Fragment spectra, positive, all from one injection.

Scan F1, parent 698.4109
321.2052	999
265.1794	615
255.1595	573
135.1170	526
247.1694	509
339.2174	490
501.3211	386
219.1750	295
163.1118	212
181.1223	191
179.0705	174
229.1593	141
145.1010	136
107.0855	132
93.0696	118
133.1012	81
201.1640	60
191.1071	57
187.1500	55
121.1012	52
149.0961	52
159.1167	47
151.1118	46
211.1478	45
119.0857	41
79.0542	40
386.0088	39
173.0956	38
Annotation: Ion C36H60NO12+, likely [M+NH4]+ of C36H56O12; structure open. (p = 0.95). Retention time: 605 s.
Peak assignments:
501.3211 C30H45O6+
339.2174 C19H31O5+
265.1794 C16H25O3+
255.1595 C14H23O4+
247.1694 C16H23O2+
229.1593 C16H21O+
219.1750 C15H23O+
211.1478 C16H19+
201.1640 C15H21+
191.1071 C12H15O2+
181.1223 C11H17O2+
179.0705 C10H11O3+
163.1118 C11H15O+
159.1167 C12H15+
151.1118 C10H15O+
149.0961 C10H13O+
145.1010 C11H13+
135.1170 C10H15+
133.1012 C10H13+
121.1012 C9H13+
119.0857 C9H11+
107.0855 C8H11+
93.0696 C7H9+
79.0542 C6H7+

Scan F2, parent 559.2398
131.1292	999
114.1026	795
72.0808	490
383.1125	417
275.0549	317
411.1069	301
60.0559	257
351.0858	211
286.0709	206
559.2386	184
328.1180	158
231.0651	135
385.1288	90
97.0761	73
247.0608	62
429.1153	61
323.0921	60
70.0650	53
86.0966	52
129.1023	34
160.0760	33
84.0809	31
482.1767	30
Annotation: Ion C27H35N4O9+, likely [M+H]+ of C27H34N4O9; structure open. (p = 0.78). Retention time: 258 s.
Peak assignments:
559.2386 C27H35N4O9+ (precursor)
411.1069 C22H19O8+
385.1288 C21H21O7+
383.1125 C21H19O7+
351.0858 C20H15O6+
328.1180 C18H18NO5+
323.0921 C19H15O5+
286.0709 C15H12NO5+
275.0549 C14H11O6+
231.0651 C13H11O4+
131.1292 C5H15N4+
114.1026 C5H12N3+
97.0761 C5H9N2+
86.0966 C5H12N+
72.0808 C4H10N+
70.0650 C4H8N+

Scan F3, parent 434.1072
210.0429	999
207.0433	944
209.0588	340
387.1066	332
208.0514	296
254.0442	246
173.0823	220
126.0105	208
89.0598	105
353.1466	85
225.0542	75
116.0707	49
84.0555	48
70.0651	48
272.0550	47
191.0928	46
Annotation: Precursor loses C6H12O6 to 254.0442. Formula candidates: C14H21N5O9P+ (94% of fragment height). The first would be C14H20N5O9P as [M+H]+. Assuming C14H21N5O9P+: peaks explained: 272.0550 C8H11N5O4P+, 254.0442 C8H9N5O3P+, 191.0928 C9H11N4O+, 173.0823 C9H9N4+, 116.0707 C5H10NO2+, 89.0598 C4H9O2+, 84.0555 C3H6N3+, 70.0651 C4H8N+. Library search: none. Retention time: 252 s.

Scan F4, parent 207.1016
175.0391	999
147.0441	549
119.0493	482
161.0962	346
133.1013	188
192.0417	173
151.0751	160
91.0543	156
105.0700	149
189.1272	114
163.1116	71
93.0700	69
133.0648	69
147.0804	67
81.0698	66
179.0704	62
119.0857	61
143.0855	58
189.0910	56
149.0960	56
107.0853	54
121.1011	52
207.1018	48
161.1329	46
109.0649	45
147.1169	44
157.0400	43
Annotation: Composition C12H15O3+; not identified further. (p = 0.99). Retention time: 339 s.
Peak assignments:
207.1018 C12H15O3+ (precursor)
189.0910 C12H13O2+ loss of H2O
179.0704 C10H11O3+ loss of C2H4
163.1116 C11H15O+ loss of CO2
161.0962 C11H13O+ loss of CH2O2
151.0751 C9H11O2+ loss of C3H4O
149.0960 C10H13O+ loss of C2H2O2
147.0804 C10H11O+ loss of C2H4O2
147.0441 C9H7O2+ loss of C3H8O
143.0855 C11H11+ loss of CH2O2 + H2O
133.1013 C10H13+ loss of C2H2O3
133.0648 C9H9O+ loss of C3H6O2
121.1011 C9H13+ loss of C3H2O3
119.0857 C9H11+ loss of C3H4O3
119.0493 C8H7O+ loss of C4H8O2
109.0649 C7H9O+ loss of C5H6O2
107.0853 C8H11+
105.0700 C8H9+
93.0700 C7H9+
91.0543 C7H7+
81.0698 C6H9+

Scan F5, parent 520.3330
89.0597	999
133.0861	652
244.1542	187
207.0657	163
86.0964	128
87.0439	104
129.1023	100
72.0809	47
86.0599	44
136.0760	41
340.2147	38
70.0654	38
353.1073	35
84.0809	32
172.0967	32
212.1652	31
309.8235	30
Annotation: Tentatively undecaethylene glycol, OCCOCCOCCOCCOCCOCCOCCOCCOCCOCCOCCO (C22H46O12, [M+NH4]+). Class: Organooxygen compounds. (p = 0.54). Retention time: 276 s.
Possible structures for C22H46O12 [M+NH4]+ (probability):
undecaethylene glycol, OCCOCCOCCOCCOCCOCCOCCOCCOCCOCCOCCO: 0.54
not listed: 0.46
Peak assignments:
244.1542 C12H22NO4+
207.0657 C11H11O4+
133.0861 C6H13O3+
89.0597 C4H9O2+
87.0439 C4H7O2+

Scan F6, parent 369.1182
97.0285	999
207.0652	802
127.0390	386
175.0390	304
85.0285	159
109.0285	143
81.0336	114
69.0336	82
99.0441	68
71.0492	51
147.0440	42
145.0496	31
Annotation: Tentatively Sinapoylhexoside, COc1cc(C=CC(=O)OC2OC(CO)C(O)C(O)C2O)cc(OC)c1O or a related isomer (C17H22O10, [M+H-H2O]+). Class: Cinnamic acids and derivatives. (p = 0.62). Retention time: 246 s.
Possible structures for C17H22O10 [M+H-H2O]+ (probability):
Sinapoylhexoside, COc1cc(C=CC(=O)OC2OC(CO)C(O)C(O)C2O)cc(OC)c1O: 0.22
COc1cc(C=CC(=O)OC2C(O)C(O)OC(CO)C2O)cc(OC)c1O: 0.07
COc1cc(C=CC(=O)OCC(O)C(O)C(O)C(O)C=O)cc(OC)c1O: 0.04
not listed: 0.67
Peak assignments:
207.0652 C11H11O4+
175.0390 C10H7O3+
147.0440 C9H7O2+
127.0390 C6H7O3+
109.0285 C6H5O2+
99.0441 C5H7O2+
97.0285 C5H5O2+
85.0285 C4H5O2+
81.0336 C5H5O+
71.0492 C4H7O+
69.0336 C4H5O+

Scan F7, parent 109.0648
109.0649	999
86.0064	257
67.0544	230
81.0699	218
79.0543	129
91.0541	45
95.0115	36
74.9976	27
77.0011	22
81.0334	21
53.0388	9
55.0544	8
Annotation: Ion C7H9O+, likely [M+H]+ of C7H8O; structure open. (p = 0.74). Retention time: 416 s.
Peak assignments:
109.0649 C7H9O+ (precursor)
91.0541 C7H7+ loss of H2O
81.0699 C6H9+ loss of CO
81.0334 C5H5O+ loss of C2H4
79.0543 C6H7+ loss of CH2O
67.0544 C5H7+ loss of C2H2O

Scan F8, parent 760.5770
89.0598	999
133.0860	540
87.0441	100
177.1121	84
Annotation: Tentatively CCCCCCCCCCCCCCOCCOCCOCCOCCOCCOCCOCCOCCOCCOCCOCCOCCO or a related isomer (C38H78O13, [M+NH4]+). Class: Organooxygen compounds. (p = 0.65). Retention time: 705 s.
Possible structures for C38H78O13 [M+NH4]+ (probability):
CCCCCCCCCCCCCCOCCOCCOCCOCCOCCOCCOCCOCCOCCOCCOCCOCCO: 0.65
not listed: 0.35
Peak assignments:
177.1121 C8H17O4+
133.0860 C6H13O3+
89.0598 C4H9O2+
87.0441 C4H7O2+

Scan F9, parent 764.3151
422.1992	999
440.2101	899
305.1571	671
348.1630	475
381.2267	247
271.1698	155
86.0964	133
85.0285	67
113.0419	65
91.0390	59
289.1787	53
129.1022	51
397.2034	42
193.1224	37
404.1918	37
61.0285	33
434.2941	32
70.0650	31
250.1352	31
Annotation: Precursor loses C12H20O10 to 440.2101. By mass alone: 129.1022 C6H13N2O+, 91.0390 C3H7O3+, 86.0964 C5H12N+, 85.0285 C4H5O2+. No confident formula. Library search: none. Retention time: 391 s.

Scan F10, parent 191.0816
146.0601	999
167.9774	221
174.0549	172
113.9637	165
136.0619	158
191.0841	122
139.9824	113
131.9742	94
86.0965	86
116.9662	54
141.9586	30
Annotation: Precursor loses NH3 to 174.0549, CH3NO to 146.0601. Formula candidates: C10H11N2O2+ (31% of fragment height). The first would be C10H10N2O2 as [M+H]+. Assuming C10H11N2O2+: fragment formulas: 174.0549 C10H8NO2+, 146.0601 C9H8NO+. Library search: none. Retention time: 206 s.

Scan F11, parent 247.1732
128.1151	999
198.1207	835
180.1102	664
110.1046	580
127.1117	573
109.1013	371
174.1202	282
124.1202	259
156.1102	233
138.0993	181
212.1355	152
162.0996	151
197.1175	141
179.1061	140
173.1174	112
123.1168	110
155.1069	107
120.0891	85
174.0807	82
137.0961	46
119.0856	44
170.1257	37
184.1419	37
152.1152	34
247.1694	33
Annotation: Composition C12H24NO4+; not identified further. The selected precursor is its M+1 isotope peak. Retention time: 436 s.

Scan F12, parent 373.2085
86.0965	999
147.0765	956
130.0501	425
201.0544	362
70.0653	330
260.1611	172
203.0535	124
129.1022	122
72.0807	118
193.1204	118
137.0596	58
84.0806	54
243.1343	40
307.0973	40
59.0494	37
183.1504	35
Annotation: By mass alone: 147.0765 C5H11N2O3+, 137.0596 C8H9O2+, 130.0501 C5H8NO3+, 129.1022 C6H13N2O+, 86.0965 C5H12N+, 84.0806 C5H10N+, 72.0807 C4H10N+, 70.0653 C4H8N+. No confident formula. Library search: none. Retention time: 216 s.

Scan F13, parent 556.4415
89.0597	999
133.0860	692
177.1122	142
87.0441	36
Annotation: Tentatively Octaethylene glycol monododecyl ether, CCCCCCCCCCCCOCCOCCOCCOCCOCCOCCOCCOCCO or a related isomer (C28H58O9, [M+NH4]+). Class: Organooxygen compounds. (p = 0.56). Retention time: 659 s.
Possible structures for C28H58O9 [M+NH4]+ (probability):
Octaethylene glycol monododecyl ether, CCCCCCCCCCCCOCCOCCOCCOCCOCCOCCOCCOCCO: 0.56
not listed: 0.44
Peak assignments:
177.1122 C8H17O4+
133.0860 C6H13O3+
89.0597 C4H9O2+

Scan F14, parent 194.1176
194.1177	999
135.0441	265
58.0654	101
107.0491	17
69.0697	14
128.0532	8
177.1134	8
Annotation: Tentatively (4-carboxyphenyl)methyl-trimethylazanium, C[N+](C)(C)Cc1ccc(C(=O)O)cc1 or a related isomer (C11H16NO2, [M]+). (p = 0.52). Retention time: 407 s.
Possible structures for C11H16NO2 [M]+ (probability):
(4-carboxyphenyl)methyl-trimethylazanium, C[N+](C)(C)Cc1ccc(C(=O)O)cc1: 0.35
(3-carboxyphenyl)methyl-trimethylazanium, C[N+](C)(C)Cc1cccc(C(=O)O)c1: 0.06
not listed: 0.59
Peak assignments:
194.1177 C11H16NO2+ (precursor)
135.0441 C8H7O2+ loss of C3H9N
107.0491 C7H7O+ loss of C4H9NO
69.0697 C5H9+
58.0654 C3H8N+

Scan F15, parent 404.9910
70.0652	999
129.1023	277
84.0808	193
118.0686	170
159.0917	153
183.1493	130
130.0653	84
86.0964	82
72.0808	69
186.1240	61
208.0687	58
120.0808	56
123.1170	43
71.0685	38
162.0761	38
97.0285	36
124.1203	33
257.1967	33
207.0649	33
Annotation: By mass alone: 159.0917 C10H11N2+, 130.0653 C9H8N+, 129.1023 C6H13N2O+, 120.0808 C8H10N+, 86.0964 C5H12N+, 84.0808 C5H10N+, 72.0808 C4H10N+, 70.0652 C4H8N+. No confident formula. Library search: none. Retention time: 245 s.

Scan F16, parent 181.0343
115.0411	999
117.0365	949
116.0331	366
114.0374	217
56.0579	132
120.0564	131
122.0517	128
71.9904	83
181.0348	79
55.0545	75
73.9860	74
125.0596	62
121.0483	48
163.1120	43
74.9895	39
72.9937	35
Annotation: No confident formula. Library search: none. Retention time: 315 s.

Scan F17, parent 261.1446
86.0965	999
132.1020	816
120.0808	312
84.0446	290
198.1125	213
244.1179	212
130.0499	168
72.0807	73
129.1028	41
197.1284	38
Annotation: Tentatively gamma-Glutamylleucine, CC(C)CC(NC(=O)CCC(N)C(=O)O)C(=O)O or a related isomer (C11H20N2O5, [M+H]+). Class: Carboxylic acids and derivatives. (p = 0.66). Retention time: 201 s.
Possible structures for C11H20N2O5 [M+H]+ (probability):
gamma-Glutamylleucine, CC(C)CC(NC(=O)CCC(N)C(=O)O)C(=O)O: 0.48
gamma-Glu-Ile, CCC(C)C(NC(=O)CCC(N)C(=O)O)C(=O)O: 0.19
2-[[(4S)-4-amino-4-carboxybutanoyl]amino]hexanoic acid, CCCCC(NC(=O)CCC(N)C(=O)O)C(=O)O: 0.06
not listed: 0.27
Peak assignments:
244.1179 C11H18NO5+ loss of NH3
198.1125 C10H16NO3+ loss of CH5NO2
132.1020 C6H14NO2+
130.0499 C5H8NO3+
129.1028 C6H13N2O+
120.0808 C8H10N+
86.0965 C5H12N+
84.0446 C4H6NO+
72.0807 C4H10N+

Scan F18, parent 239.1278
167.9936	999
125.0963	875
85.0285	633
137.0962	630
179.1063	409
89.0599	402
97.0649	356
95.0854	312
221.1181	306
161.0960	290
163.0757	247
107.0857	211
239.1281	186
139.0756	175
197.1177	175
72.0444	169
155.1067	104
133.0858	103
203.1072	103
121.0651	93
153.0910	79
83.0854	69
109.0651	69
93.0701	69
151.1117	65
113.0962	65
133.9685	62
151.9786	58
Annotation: Ion C13H19O4+, likely [M+H]+ of C13H18O4; structure open. (p = 0.95). Retention time: 414 s.
Peak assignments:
239.1281 C13H19O4+ (precursor)
221.1181 C13H17O3+ loss of H2O
203.1072 C13H15O2+ loss of 2 H2O
197.1177 C11H17O3+ loss of C2H2O
179.1063 C11H15O2+ loss of C2H4O2
163.0757 C10H11O2+ loss of C3H8O2
161.0960 C11H13O+ loss of C2H6O3
155.1067 C9H15O2+ loss of C4H4O2
153.0910 C9H13O2+ loss of C4H6O2
151.1117 C10H15O+ loss of C3H4O3
139.0756 C8H11O2+
137.0962 C9H13O+
133.0858 C6H13O3+
125.0963 C8H13O+
121.0651 C8H9O+
113.0962 C7H13O+
109.0651 C7H9O+
107.0857 C8H11+
97.0649 C6H9O+
95.0854 C7H11+
93.0701 C7H9+
89.0599 C4H9O2+
85.0285 C4H5O2+
83.0854 C6H11+

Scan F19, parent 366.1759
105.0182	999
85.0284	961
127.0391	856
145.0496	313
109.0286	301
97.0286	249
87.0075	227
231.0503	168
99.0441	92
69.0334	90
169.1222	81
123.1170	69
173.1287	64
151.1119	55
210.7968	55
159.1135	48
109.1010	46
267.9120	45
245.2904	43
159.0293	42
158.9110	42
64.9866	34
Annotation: Tentatively CCC=CCCOC1OC(COC(=O)CC(=O)O)C(O)C(O)C1O or a related isomer (C15H24O9, [M+NH4]+). (p = 0.51). Retention time: 301 s.
Possible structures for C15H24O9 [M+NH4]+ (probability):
CCC=CCCOC1OC(COC(=O)CC(=O)O)C(O)C(O)C1O: 0.43
not listed: 0.57
Peak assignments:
169.1222 C10H17O2+
159.0293 C6H7O5+
151.1119 C10H15O+
145.0496 C6H9O4+
127.0391 C6H7O3+
123.1170 C9H15+
109.1010 C8H13+
109.0286 C6H5O2+
105.0182 C3H5O4+
99.0441 C5H7O2+
97.0286 C5H5O2+
87.0075 C3H3O3+
85.0284 C4H5O2+
69.0334 C4H5O+

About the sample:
Source: Arabidopsis thaliana
MS platform: Q Exactive
Study design: Kava (Piper methysticum) styrylpyrone synthases SPS1 and SPS2 and chalcone synthase CHS were expressed in the Arabidopsis thaliana tt4-2 mutant background. Metabolite profiles of independent transgenic lines are compared with the tt4-2 mutant and wild-type Columbia.
Run details: genotype: tt4-2 mutant expressing kava SPS2
Project: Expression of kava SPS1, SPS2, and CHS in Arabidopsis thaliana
